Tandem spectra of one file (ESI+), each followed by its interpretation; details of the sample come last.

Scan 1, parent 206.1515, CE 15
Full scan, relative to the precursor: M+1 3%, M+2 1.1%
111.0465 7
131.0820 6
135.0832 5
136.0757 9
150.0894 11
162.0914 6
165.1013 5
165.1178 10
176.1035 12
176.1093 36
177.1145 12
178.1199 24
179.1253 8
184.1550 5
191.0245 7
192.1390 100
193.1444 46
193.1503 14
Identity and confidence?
Mass differences fit C2H4 to 178.1199, C4H8 to 150.0894. No formula scored well. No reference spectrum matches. Retention time: 787 s.

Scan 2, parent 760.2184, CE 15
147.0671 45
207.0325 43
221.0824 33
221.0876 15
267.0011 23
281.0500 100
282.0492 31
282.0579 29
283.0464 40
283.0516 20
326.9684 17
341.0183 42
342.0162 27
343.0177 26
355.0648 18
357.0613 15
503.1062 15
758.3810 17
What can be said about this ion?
Likely siloxane background ion. The spectrum may be mixed. Retention time: 803 s.

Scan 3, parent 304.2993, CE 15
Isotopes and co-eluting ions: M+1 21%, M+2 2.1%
112.0762 5
131.0466 5
132.0813 5
135.0580 5
137.1048 5
142.0886 6
149.0612 5
154.0888 5
159.0791 7
198.9176 5
212.2365 92 C14H30N+ (loss of C7H8)
213.2395 25
234.1382 6
244.2400 7
259.0931 5
262.1797 9
290.2048 5
304.3004 100 C21H38N+ precursor
What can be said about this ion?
Tentatively Benzododecinium, CCCCCCCCCCCC[N+](C)(C)Cc1ccccc1 or a related isomer (C21H38N, [M]+). Retention time: 814 s.
Possible structures for C21H38N [M]+ (probability): Benzododecinium, CCCCCCCCCCCC[N+](C)(C)Cc1ccccc1 34% | something else 66%

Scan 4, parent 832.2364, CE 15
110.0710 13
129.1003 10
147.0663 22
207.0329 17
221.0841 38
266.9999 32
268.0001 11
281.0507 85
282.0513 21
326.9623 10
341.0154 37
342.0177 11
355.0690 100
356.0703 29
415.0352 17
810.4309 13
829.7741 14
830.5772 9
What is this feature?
By mass alone: 147.0663 C7H7N4+, 110.0710 C5H8N3+. No formula scored well. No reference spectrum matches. The spectrum may be mixed. Retention time: 824 s.

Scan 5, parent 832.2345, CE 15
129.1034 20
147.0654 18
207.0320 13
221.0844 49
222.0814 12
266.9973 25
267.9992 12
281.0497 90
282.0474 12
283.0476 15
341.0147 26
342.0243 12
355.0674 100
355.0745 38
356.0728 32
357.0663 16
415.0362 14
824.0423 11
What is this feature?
By mass alone: 147.0654 C6H11O4+. No formula scored well. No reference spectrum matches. The spectrum may be mixed. Retention time: 828 s.

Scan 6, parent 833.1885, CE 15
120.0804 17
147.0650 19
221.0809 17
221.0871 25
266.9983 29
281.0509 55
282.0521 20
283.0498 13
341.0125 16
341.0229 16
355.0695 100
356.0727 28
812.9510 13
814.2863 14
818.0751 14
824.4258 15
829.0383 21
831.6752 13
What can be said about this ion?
By mass alone: 147.0650 C6H11O4+, 120.0804 C8H10N+. Commonly read as 120.0804 (phenylalanine immonium), though other structures fit. No formula scored well. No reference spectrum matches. The spectrum may be mixed. Retention time: 885 s.

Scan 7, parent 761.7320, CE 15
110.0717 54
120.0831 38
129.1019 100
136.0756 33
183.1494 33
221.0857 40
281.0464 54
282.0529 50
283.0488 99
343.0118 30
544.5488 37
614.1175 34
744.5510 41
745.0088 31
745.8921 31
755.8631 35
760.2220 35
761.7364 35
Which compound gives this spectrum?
By mass alone: 136.0756 C8H10NO+, 129.1019 C6H13N2O+. Commonly read as 136.0756 (tyrosine immonium), though other structures fit. No formula scored well. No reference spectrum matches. The spectrum may be mixed. Retention time: 890 s.

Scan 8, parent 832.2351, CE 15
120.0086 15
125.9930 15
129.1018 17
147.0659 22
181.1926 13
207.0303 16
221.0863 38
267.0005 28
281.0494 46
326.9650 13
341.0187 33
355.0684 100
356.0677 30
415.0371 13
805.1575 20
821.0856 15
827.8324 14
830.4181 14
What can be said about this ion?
By mass alone: 147.0659 C7H7N4+, 129.1018 C6H13N2O+. No formula scored well. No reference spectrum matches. The spectrum may be mixed. Retention time: 900 s.

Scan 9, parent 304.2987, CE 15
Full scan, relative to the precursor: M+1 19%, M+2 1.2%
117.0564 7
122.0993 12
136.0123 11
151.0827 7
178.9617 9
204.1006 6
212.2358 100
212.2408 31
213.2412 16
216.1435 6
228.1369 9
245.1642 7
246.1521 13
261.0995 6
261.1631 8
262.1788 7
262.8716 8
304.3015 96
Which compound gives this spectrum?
Tentative composition C21H38N+. A better scan would help confirm this. Retention time: 914 s.

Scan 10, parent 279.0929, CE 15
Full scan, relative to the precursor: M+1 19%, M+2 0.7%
128.0625 5
129.0653 4
129.0708 3
154.0784 5
170.0257 3
171.0342 12
172.0360 3
173.0512 17
183.0356 7
192.9821 2
201.0461 100 C12H10OP+ (loss of C6H6)
202.0497 12
207.0317 3
248.9877 8
249.9905 3
265.0185 4
279.0916 42 C18H16OP+ precursor
What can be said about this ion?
Tentatively Triphenylphosphine oxide, O=P(c1ccccc1)(c1ccccc1)c1ccccc1 (C18H15OP, [M+H]+). Likely class: Benzene and substituted derivatives. A better scan would help confirm this. Retention time: 922 s.
Possible structures for C18H15OP [M+H]+ (probability): Triphenylphosphine oxide, O=P(c1ccccc1)(c1ccccc1)c1ccccc1 54% | something else 46%

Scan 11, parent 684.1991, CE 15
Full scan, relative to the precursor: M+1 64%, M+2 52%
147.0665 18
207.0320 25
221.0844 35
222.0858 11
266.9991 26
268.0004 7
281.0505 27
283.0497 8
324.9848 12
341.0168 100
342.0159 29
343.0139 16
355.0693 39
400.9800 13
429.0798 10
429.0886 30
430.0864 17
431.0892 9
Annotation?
By mass alone: 147.0665 C7H7N4+. No formula scored well. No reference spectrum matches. Retention time: 925 s.

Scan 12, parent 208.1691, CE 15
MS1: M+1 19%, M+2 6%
135.0715 7
139.8548 6
151.0980 13 C9H13NO+•
162.0931 16
163.1010 8
176.1066 32
177.1079 8
177.1149 17
178.1203 37
178.1245 14
192.1049 6
192.1377 100 C12H18NO+ (loss of CH4)
193.1320 8
193.1395 19
193.1468 42 C12H19NO+•
194.1492 8
194.1936 6
208.1699 97 C13H22NO+ precursor
Identity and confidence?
Tentative composition C13H22NO+. A better scan would help confirm this. Retention time: 926 s.

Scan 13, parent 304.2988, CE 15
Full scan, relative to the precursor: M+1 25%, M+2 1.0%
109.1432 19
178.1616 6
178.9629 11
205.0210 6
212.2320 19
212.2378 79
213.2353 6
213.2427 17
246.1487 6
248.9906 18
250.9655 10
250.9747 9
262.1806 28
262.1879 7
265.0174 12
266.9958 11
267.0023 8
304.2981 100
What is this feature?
Composition C21H38N+; not identified further. A better scan would help confirm this. Retention time: 930 s.

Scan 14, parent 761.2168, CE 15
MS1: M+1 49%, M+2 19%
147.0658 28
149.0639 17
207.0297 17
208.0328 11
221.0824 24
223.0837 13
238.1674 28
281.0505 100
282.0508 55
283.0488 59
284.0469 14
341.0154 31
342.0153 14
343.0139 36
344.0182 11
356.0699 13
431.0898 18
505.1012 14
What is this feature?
Likely siloxane background ion. A better scan would help confirm this. Retention time: 931 s.

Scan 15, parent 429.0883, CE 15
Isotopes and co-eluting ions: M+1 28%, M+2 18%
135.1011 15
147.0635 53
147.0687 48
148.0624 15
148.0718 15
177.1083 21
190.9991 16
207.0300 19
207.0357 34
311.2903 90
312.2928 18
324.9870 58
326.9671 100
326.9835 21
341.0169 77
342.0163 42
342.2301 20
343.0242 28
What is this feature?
Likely siloxane background ion. A better scan would help confirm this. Retention time: 935 s.

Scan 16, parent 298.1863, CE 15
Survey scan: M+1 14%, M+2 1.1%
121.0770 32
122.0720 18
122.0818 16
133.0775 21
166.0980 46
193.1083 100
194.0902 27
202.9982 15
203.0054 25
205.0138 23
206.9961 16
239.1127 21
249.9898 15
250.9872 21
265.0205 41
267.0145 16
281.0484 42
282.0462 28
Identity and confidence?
Tentative composition C13H24N5O3+. A better scan would help confirm this. Much of the strong signal is not assigned to this ion. Retention time: 940 s.

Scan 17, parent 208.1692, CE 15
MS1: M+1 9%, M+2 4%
132.0810 6
137.0844 7
149.0597 4
152.1059 6 C9H14NO+ (loss of C4H8)
162.0891 14
163.0965 7
163.1016 4
168.0683 4
176.1074 22
177.1136 19
177.1203 4
178.1207 41
179.1237 7
191.0027 8
192.1379 100 C12H18NO+ (loss of CH4)
193.1459 53 C12H19NO+•
194.1466 10
208.1686 56 C13H22NO+ precursor
Identity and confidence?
Tentative composition C13H22NO+. A better scan would help confirm this. Retention time: 943 s.

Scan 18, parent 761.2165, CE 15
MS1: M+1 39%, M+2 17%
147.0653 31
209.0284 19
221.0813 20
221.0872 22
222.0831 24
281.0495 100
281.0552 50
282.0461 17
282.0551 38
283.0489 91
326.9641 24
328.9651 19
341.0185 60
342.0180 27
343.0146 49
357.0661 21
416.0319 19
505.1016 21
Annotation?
Likely siloxane background ion. A better scan would help confirm this. Retention time: 946 s.

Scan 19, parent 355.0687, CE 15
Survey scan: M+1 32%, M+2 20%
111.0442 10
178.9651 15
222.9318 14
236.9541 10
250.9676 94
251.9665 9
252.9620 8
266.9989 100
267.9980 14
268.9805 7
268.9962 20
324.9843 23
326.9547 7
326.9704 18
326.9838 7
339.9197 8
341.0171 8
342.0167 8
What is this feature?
By mass alone: 111.0442 C6H7O2+. No formula scored well. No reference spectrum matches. Retention time: 948 s.

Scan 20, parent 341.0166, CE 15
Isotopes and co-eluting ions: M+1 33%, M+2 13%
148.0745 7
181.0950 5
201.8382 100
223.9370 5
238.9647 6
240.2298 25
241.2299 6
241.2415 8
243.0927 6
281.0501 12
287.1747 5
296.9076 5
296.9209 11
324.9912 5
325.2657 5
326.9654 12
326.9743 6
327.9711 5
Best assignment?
Likely inorganic or metal-containing ion. A better scan would help confirm this. Retention time: 954 s.

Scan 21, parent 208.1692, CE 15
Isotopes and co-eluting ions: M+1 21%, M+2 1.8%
137.0829 6
148.0722 4
149.0821 7
151.0977 8
162.0910 10
162.0956 4
163.0973 10
165.1146 11 C10H15NO+•
176.1071 12
177.1152 8
178.1207 35
178.1277 8
192.1381 72 C12H18NO+ (loss of CH4)
192.1433 18
193.1451 57 C12H19NO+•
193.1712 5
194.1517 6
208.1696 100 C13H22NO+ precursor
What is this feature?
Likely formula C13H21NO ([M+H]+, ion C13H22NO+). A better scan would help confirm this. Retention time: 960 s.

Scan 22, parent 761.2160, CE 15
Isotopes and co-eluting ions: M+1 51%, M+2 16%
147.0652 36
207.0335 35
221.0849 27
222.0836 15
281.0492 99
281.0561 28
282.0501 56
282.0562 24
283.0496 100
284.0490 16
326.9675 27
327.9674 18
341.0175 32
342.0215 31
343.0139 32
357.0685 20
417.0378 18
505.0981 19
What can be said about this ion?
Likely siloxane background ion. A better scan would help confirm this. Retention time: 962 s.

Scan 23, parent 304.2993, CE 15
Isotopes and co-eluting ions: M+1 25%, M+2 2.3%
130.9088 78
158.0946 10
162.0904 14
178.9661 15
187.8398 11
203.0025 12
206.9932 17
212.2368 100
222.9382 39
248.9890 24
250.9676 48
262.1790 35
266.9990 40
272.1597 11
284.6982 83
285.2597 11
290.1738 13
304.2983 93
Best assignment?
Tentatively Benzododecinium, CCCCCCCCCCCC[N+](C)(C)Cc1ccccc1 or a related isomer (C21H38N, [M]+). Much of the strong signal is not assigned to this ion. Retention time: 963 s.

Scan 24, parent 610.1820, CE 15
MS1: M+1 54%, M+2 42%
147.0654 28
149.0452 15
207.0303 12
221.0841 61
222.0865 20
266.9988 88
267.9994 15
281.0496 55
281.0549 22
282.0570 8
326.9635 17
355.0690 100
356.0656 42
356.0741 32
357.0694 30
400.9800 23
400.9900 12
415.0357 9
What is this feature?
By mass alone: 149.0452 C6H5N4O+, 147.0654 C6H11O4+. No formula scored well. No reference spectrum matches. Retention time: 967 s.

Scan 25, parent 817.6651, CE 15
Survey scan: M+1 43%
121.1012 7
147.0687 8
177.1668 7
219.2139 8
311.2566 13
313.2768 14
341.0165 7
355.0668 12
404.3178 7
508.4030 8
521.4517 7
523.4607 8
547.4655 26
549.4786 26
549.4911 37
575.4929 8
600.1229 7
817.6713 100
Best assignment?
Tentative composition C49H94KO6+. Another ion of the same compound would help confirm this. Retention time: 968 s.

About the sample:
Acquired on: Waters SYNAPT G2-S
